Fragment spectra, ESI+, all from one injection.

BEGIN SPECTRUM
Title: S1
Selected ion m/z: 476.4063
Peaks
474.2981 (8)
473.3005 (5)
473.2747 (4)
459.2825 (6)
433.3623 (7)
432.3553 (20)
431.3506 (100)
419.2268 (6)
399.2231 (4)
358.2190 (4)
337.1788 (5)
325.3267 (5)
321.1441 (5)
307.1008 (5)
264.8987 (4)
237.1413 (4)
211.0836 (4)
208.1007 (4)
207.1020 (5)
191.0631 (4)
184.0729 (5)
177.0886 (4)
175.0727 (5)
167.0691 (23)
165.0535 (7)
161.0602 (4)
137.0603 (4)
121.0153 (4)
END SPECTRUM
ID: Best ion formula, uncertain: C30H54NO3+. This scan alone may not settle the call. (p = 0.75). tR 13.0 min.
Peaks: 433.3623 = C28H49O3+ (C2H5N lost); 431.3506 = C28H47O3+ (C2H7N lost); 177.0886 = C11H13O2+; 175.0727 = C11H11O2+; 167.0691 = C9H11O3+; 165.0535 = C9H9O3+

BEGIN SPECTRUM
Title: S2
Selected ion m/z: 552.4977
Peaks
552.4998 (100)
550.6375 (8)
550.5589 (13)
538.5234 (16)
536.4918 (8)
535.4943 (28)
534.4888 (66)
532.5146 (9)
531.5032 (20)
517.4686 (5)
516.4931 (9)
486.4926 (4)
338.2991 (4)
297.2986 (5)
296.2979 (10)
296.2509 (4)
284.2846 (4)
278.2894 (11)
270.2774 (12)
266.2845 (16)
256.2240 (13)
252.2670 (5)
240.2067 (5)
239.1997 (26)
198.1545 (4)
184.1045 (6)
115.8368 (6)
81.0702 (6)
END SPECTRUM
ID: Fragments with one fitting formula: 81.0702 C6H9+. tR 13.0 min.

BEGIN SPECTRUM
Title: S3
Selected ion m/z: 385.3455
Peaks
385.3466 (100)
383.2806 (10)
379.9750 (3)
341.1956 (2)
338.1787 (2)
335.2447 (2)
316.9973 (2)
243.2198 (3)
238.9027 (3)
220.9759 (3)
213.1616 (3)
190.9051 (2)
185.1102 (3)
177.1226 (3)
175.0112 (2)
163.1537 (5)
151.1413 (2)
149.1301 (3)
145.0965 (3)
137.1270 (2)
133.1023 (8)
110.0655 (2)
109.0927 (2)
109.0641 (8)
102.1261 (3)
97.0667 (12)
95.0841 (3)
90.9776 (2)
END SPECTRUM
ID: Best ion formula, uncertain: C27H45O+. tR 13.1 min.

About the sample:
Organism: Mus musculus
MS platform: maXis
Preparation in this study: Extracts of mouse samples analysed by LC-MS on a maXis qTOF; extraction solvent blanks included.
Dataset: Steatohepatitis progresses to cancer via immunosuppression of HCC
